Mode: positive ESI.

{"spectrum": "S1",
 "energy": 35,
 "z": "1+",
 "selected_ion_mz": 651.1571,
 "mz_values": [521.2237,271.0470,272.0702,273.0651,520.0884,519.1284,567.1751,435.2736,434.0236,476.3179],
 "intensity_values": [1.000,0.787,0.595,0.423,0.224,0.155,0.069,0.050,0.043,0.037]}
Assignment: Ranked ion formulas (unconfirmed): C24H38NaO15P2+, score 0.11. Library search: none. It comes off at 48.4 min.

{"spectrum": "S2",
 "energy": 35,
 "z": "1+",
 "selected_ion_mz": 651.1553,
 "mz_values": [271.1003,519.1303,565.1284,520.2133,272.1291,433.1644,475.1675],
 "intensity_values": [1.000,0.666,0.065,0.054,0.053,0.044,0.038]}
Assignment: Tentative composition C29H31O17+. A better scan would help confirm this. It comes off at 47.9 min.

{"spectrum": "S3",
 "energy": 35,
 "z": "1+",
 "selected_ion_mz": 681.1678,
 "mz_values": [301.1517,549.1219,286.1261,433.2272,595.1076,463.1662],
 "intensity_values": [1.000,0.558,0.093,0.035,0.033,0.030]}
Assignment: Tentative composition C30H33O18+. A better scan would help confirm this. It comes off at 48.9 min.

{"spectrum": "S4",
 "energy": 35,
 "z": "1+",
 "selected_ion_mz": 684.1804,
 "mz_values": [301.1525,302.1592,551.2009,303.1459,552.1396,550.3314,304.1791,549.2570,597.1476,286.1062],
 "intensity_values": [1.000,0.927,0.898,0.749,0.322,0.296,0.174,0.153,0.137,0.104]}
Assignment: Precursor loses C5H8O4 to 552.1396. Ranked ion formulas (unconfirmed): C33H31N3NaO12+, score 0.09. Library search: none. It comes off at 48.3 min.

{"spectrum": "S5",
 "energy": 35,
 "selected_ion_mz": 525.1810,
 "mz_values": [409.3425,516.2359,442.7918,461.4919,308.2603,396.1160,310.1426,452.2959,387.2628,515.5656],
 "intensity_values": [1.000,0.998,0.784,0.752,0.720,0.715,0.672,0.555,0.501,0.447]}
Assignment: Likely multiply charged ion. This ion alone may not settle the call. Confidence 0.90. It comes off at 48.8 min.

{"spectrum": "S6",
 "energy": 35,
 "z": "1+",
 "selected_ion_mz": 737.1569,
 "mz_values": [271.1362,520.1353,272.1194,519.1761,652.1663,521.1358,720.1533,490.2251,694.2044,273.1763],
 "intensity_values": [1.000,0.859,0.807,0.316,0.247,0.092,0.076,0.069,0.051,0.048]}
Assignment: Ranked ion formulas (unconfirmed): C24H39N2O20P2+, score 0.11. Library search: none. It comes off at 49.0 min.

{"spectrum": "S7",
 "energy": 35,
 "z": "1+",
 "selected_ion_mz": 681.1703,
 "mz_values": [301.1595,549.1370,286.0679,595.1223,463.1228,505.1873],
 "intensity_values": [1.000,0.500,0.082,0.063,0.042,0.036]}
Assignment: Ranked ion formulas (unconfirmed): C36H29N2O12+, score 0.08. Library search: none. It comes off at 49.4 min.

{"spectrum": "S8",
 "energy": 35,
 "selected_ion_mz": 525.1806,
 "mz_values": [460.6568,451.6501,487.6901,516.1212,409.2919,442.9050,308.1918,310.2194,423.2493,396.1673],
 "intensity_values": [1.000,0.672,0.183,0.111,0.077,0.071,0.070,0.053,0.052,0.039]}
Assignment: Likely multiply charged ion. This ion alone may not settle the call. Confidence 0.90. It comes off at 48.9 min.

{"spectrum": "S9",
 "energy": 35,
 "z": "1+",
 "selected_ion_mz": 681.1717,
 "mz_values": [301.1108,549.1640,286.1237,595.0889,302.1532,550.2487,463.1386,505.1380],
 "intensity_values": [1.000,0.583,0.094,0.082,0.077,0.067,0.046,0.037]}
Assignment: Ranked ion formulas (unconfirmed): C36H29N2O12+, score 0.34. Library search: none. It comes off at 48.1 min.

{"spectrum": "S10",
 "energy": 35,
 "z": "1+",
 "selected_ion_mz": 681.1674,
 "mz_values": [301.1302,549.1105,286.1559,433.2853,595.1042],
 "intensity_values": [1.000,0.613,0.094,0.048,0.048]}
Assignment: Tentative composition C30H33O18+. A better scan would help confirm this. It comes off at 48.9 min.

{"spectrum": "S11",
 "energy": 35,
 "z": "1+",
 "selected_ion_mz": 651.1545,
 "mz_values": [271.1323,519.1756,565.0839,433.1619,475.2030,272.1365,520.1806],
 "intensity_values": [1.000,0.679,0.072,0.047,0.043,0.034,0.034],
 "label": ["C17H19O3+","","C24H21O16+ (C5H10O lost)","","","",""]}
Assignment: Tentative composition C29H31O17+. A better scan would help confirm this. Confidence 0.83. It comes off at 47.8 min.
Structure candidates, most likely first: Apigenin 7-O-(6''-malonyl-apiosyl-glucoside), O=C(O)CC(=O)OCC1OC(OCC2OC(Oc3cc(O)c4c(=O)cc(-c5ccc(O)cc5)oc4c3)C(O)C(O)C2O)C(O)C1O as [M+H]+ 0.13; O=C(O)CC(=O)OCC1OC(Oc2cc3c(O)cc(O)cc3[o+]c2-c2ccc(O)cc2)C(OC2OCC(O)C(O)C2O)C(O)C1O as [M]+ 0.05; Malonylapiin, O=C(O)CC(=O)OCC1OC(Oc2cc(O)c3c(=O)cc(-c4ccc(O)cc4)oc3c2)C(OC2OCC(O)(CO)C2O)C(O)C1O as [M+H]+ 0.05; something else 0.77

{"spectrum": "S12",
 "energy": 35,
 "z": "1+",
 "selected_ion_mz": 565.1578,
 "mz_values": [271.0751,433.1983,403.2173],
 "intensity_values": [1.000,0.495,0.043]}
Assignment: Ranked ion formulas (unconfirmed): C21H36NaO12P2+, score 0.22. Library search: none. It comes off at 49.1 min.

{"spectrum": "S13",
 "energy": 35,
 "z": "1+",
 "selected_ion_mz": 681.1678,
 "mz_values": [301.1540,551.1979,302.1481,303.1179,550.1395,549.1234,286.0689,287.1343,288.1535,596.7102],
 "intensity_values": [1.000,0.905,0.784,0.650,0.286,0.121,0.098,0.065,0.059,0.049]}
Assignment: Tentative composition C30H33O18+. A better scan would help confirm this. Some main peaks are unassigned, so the spectrum may be mixed. It comes off at 48.9 min.

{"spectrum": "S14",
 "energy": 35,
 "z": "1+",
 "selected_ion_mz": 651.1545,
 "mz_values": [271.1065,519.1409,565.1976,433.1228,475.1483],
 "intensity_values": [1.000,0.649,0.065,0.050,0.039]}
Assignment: Tentative composition C29H31O17+. A better scan would help confirm this. Some main peaks are unassigned, so the spectrum may be mixed. It comes off at 47.8 min.

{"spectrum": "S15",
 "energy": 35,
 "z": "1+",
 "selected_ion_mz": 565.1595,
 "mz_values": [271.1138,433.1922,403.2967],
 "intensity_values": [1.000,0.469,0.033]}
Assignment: Ranked ion formulas (unconfirmed): C32H25N2O8+, score 0.18. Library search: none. It comes off at 49.2 min.

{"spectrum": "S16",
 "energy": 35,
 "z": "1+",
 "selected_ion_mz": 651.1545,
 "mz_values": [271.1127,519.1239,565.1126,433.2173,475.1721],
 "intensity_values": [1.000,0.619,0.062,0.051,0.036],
 "label": ["C20H15O+","","","",""]}
Assignment: Tentative composition C29H31O17+. A better scan would help confirm this. Confidence 0.83. It comes off at 47.8 min.
Structure candidates, most likely first: Apigenin 7-O-(6''-malonyl-apiosyl-glucoside), O=C(O)CC(=O)OCC1OC(OCC2OC(Oc3cc(O)c4c(=O)cc(-c5ccc(O)cc5)oc4c3)C(O)C(O)C2O)C(O)C1O as [M+H]+ 0.13; O=C(O)CC(=O)OCC1OC(Oc2cc3c(O)cc(O)cc3[o+]c2-c2ccc(O)cc2)C(OC2OCC(O)C(O)C2O)C(O)C1O as [M]+ 0.05; Malonylapiin, O=C(O)CC(=O)OCC1OC(Oc2cc(O)c3c(=O)cc(-c4ccc(O)cc4)oc3c2)C(OC2OCC(O)(CO)C2O)C(O)C1O as [M+H]+ 0.05; something else 0.77

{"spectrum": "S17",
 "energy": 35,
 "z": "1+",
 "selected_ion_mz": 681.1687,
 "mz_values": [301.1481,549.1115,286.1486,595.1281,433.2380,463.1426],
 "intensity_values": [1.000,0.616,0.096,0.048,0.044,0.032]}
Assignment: Tentative composition C30H33O18+. A better scan would help confirm this. It comes off at 49.0 min.

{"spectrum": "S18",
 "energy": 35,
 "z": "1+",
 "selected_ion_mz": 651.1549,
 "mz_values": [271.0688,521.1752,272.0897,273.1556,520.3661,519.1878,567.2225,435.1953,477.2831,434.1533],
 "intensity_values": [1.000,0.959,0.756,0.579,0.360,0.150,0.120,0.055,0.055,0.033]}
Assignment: Tentative composition C29H31O17+. A better scan would help confirm this. Some main peaks are unassigned, so the spectrum may be mixed. It comes off at 48.0 min.

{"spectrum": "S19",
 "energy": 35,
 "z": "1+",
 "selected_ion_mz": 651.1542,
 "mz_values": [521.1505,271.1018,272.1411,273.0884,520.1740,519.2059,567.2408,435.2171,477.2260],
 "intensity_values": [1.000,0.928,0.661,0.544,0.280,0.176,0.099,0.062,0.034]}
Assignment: Tentative composition C29H31O17+. A better scan would help confirm this. It comes off at 47.9 min.

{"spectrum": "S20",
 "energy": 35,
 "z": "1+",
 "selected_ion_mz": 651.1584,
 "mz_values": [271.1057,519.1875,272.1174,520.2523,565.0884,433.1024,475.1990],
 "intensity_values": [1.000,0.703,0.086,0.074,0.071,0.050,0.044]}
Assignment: Ranked ion formulas (unconfirmed): C28H32N2O14P+, score 0.09. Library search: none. It comes off at 49.1 min.

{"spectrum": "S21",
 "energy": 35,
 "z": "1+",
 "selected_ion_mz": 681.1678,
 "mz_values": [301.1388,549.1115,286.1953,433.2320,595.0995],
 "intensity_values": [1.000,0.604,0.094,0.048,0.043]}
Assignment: Tentative composition C30H33O18+. A better scan would help confirm this. Some main peaks are unassigned, so the spectrum may be mixed. It comes off at 48.9 min.

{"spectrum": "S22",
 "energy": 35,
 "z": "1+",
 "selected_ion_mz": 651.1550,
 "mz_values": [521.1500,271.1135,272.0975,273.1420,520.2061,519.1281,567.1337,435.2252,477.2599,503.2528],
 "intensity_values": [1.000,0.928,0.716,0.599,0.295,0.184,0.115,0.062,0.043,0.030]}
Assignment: Tentative composition C29H31O17+. A better scan would help confirm this. It comes off at 48.0 min.

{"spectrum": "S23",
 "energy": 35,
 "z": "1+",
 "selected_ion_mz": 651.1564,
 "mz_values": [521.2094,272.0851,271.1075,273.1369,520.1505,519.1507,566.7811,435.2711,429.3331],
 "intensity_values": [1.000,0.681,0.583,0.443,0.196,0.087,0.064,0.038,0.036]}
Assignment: Ranked ion formulas (unconfirmed): C21H37N2O17P2+, score 0.11. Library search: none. It comes off at 48.4 min.

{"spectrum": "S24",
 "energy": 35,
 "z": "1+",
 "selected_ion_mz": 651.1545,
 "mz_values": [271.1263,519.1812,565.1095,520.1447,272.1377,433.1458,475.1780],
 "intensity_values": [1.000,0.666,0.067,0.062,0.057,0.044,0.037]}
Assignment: Tentative composition C29H31O17+. A better scan would help confirm this. Some main peaks are unassigned, so the spectrum may be mixed. It comes off at 47.8 min.

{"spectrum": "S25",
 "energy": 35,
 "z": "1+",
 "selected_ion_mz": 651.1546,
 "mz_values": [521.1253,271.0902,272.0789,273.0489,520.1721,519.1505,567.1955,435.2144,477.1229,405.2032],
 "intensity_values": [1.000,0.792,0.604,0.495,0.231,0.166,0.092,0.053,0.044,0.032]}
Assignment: Tentative composition C29H31O17+. A better scan would help confirm this. Some main peaks are unassigned, so the spectrum may be mixed. It comes off at 47.5 min.

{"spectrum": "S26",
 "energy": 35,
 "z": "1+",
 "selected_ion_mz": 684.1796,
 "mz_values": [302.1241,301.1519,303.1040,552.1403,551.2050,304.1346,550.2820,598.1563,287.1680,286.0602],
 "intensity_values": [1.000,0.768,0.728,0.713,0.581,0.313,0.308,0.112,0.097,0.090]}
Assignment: Ranked ion formulas (unconfirmed): C33H31N3NaO12+, score 0.12. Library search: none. It comes off at 48.7 min.

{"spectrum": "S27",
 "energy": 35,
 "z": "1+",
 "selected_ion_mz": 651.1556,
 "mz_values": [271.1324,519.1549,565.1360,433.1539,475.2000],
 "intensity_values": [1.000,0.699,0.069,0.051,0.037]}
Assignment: Ranked ion formulas (unconfirmed): C37H26F3N2O4S+, score 0.32. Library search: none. It comes off at 48.2 min.

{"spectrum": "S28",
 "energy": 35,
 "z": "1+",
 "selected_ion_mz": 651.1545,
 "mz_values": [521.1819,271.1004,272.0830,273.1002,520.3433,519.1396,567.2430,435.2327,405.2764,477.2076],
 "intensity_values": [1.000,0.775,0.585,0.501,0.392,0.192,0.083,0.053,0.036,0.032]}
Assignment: Tentative composition C29H31O17+. A better scan would help confirm this. Some main peaks are unassigned, so the spectrum may be mixed. It comes off at 47.5 min.

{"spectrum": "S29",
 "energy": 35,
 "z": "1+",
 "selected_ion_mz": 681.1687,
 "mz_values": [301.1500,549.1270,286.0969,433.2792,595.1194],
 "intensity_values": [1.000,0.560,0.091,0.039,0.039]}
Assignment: Tentative composition C30H33O18+. A better scan would help confirm this. It comes off at 49.0 min.

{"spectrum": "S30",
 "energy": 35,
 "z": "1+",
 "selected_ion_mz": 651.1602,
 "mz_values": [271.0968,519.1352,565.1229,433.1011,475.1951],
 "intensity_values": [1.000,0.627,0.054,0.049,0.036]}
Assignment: Ranked ion formulas (unconfirmed): C26H35O17S+, score 0.19. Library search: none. It comes off at 48.6 min.

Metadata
Listed for the study as a whole: Petroselinum crispum, blank sample
Instrument: LTQ-FT (Thermo Fisher Scientific)
This injection: organism: Petroselinum crispum; tissue: root; treatment: cultivation shelf grown, 34S labeled; cultivar: Paramount
Study: LC-MS analysis of parsley
Accession: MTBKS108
